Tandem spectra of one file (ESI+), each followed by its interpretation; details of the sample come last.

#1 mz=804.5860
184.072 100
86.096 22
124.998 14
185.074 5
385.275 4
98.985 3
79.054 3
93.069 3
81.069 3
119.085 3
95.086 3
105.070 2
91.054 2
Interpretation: Best ion formula, uncertain: C47H83NO7P+. Estimated probability 0.58. Elutes at 7.7 min.
Peak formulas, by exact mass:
  86.096: C5H12N+

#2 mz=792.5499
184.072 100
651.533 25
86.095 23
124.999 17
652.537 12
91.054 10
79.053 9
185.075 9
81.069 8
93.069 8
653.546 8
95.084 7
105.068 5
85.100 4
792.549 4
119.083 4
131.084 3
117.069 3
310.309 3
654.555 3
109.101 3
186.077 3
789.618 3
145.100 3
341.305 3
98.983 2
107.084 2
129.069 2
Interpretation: Ion formula C45H79NO8P+; adduct and structure open. Likely class: Glycerophospholipids. A better scan would help confirm this. Estimated probability 0.91. Elutes at 7.7 min.
Peak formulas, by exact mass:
  79.053: C6H7+
  81.069: C6H9+
  85.100: C6H13+
  86.095: C5H12N+
  91.054: C7H7+
  93.069: C7H9+
  95.084: C7H11+
  105.068: C8H9+
  651.533: C43H71O4+ loss of C2H8NO4P
  653.546: C43H73O4+ loss of C2H6NO4P
  792.549: C45H79NO8P+ (precursor)

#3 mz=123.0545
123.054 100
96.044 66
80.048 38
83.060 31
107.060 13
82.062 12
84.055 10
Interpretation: Tentatively Nicotinamide, NC(=O)c1cccnc1 (C6H6N2O, [M+H]+). A better scan would help confirm this. Estimated probability 0.57. Elutes at 7.7 min.
Peak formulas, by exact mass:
  80.048: C5H6N+ loss of HNCO
  96.044: C5H6NO+ loss of HCN
  123.054: C6H7N2O+ (precursor)
Possible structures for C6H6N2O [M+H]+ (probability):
  Nicotinamide, NC(=O)c1cccnc1 (0.57)
  something else (0.43)

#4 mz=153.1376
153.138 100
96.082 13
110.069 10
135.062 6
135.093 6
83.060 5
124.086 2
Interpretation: Best ion formula, uncertain: C9H17N2+. Elutes at 8.1 min.

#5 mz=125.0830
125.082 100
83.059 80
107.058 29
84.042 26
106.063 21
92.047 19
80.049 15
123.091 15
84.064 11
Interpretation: Best ion formula, uncertain: C5H9N4+. This spectrum alone may not be enough to confirm it. Elutes at 8.2 min.

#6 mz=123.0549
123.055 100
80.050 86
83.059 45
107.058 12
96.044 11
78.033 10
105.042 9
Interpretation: Best ion formula, uncertain: C6H7N2O+. A better scan would help confirm this. Elutes at 8.3 min.

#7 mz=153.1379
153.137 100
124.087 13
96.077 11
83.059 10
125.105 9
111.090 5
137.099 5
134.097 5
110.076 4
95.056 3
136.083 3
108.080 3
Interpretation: Ion formula C9H17N2+; adduct and structure open. Elutes at 8.5 min.

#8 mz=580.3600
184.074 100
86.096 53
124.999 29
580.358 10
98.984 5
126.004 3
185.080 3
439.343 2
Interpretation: C28H55NO9P+; most likely C28H54NO9P as [M+H]+. No structure assigned. Likely class: Glycerophospholipids. Estimated probability 0.93. Elutes at 8.7 min.
Peak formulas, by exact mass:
  86.096: C5H12N+
  98.984: H4O4P+
  580.358: C28H55NO9P+ (precursor)

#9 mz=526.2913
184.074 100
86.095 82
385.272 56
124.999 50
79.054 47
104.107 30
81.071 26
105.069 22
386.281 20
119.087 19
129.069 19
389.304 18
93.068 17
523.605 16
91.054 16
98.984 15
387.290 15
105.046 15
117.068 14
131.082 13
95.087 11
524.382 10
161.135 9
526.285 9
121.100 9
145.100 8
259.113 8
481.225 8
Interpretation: Best ion formula, uncertain: C27H45NO7P+. Estimated probability 0.52. Elutes at 8.7 min.
Peak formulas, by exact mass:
  79.054: C6H7+
  86.095: C5H12N+
  91.054: C7H7+
  98.984: H4O4P+
  104.107: C5H14NO+
  105.069: C8H9+
  117.068: C9H9+
  121.100: C9H13+
  129.069: C10H9+
  145.100: C11H13+
  385.272: C25H37O3+ loss of C2H8NO4P
  386.281: C21H41NO3P+ loss of C6H4O4
  389.304: C25H41O3+ loss of C2H4NO4P
  526.285: C27H45NO7P+ (precursor)

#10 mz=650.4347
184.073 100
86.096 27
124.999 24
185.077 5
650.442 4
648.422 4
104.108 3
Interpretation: Likely the lipid PC 25:1;O (C33H65NO9P, [M]+). Estimated probability 0.70. Elutes at 8.7 min.
Peak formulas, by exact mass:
  86.096: C5H12N+
  650.442: C33H65NO9P+ (precursor)

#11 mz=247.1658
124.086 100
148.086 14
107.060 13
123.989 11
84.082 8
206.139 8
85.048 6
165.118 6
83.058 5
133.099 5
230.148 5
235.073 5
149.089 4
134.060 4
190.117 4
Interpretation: Ion formula C12H19N6+; adduct and structure open. A better scan would help confirm this. Estimated probability 0.96. Elutes at 8.8 min.
Peak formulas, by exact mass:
  107.060: C6H7N2+ loss of C6H12N4
  124.086: C6H10N3+ loss of C6H9N3
  148.086: C8H10N3+ loss of C4H9N3
  206.139: C10H16N5+ loss of C2H3N

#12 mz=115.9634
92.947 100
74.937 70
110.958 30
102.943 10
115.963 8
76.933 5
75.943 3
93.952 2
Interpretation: Likely inorganic or metal-containing ion. Estimated probability 0.80. Elutes at 8.9 min.

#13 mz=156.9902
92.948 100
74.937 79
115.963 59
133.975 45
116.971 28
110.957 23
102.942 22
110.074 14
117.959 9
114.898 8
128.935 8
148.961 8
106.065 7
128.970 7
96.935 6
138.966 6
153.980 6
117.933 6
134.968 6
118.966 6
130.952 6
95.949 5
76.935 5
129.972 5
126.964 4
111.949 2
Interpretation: Likely inorganic or metal-containing ion. Estimated probability 0.80. Elutes at 9.0 min.

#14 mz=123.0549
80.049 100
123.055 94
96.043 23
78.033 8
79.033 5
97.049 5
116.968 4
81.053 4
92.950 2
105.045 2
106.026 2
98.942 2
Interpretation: [M+H]+ of C6H6N2O, probably Nicotinamide, NC(=O)c1cccnc1. Likely class: Pyridines and derivatives. Estimated probability 0.89. Elutes at 9.1 min.
Peak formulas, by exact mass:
  78.033: C5H4N+ loss of CH3NO
  80.049: C5H6N+ loss of HNCO
  96.043: C5H6NO+ loss of HCN
  123.055: C6H7N2O+ (precursor)
Possible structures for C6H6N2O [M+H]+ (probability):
  Nicotinamide, NC(=O)c1cccnc1 (0.89)
  something else (0.11)

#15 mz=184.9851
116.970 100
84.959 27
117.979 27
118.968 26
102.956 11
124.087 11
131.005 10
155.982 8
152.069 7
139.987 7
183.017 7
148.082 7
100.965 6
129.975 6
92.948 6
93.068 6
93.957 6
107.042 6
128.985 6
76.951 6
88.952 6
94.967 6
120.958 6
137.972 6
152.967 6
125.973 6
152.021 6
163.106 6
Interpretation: Likely inorganic or metal-containing ion. A better scan would help confirm this. Estimated probability 0.78. Elutes at 9.2 min.

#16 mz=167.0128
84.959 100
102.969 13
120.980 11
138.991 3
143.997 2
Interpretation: Likely inorganic or metal-containing ion. Estimated probability 0.80. Elutes at 9.3 min.

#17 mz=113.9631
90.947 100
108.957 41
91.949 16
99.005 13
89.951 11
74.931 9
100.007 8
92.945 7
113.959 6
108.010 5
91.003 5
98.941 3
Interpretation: Likely inorganic or metal-containing ion. Estimated probability 0.80. Elutes at 9.3 min.

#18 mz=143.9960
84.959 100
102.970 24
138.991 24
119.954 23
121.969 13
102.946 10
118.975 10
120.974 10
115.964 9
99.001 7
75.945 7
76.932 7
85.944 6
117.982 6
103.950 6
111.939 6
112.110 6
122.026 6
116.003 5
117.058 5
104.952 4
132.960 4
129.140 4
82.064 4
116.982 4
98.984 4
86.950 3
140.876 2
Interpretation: Likely inorganic or metal-containing ion. A better scan would help confirm this. Estimated probability 0.74. Elutes at 9.3 min.

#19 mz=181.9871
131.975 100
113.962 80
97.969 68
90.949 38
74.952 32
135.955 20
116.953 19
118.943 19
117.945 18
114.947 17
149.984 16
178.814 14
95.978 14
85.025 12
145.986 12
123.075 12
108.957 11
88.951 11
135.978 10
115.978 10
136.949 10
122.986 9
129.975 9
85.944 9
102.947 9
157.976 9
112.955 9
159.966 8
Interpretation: Likely inorganic or metal-containing ion. Estimated probability 0.80. Elutes at 9.5 min.

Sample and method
Organism: Mus musculus
Mass spectrometer: maXis
Study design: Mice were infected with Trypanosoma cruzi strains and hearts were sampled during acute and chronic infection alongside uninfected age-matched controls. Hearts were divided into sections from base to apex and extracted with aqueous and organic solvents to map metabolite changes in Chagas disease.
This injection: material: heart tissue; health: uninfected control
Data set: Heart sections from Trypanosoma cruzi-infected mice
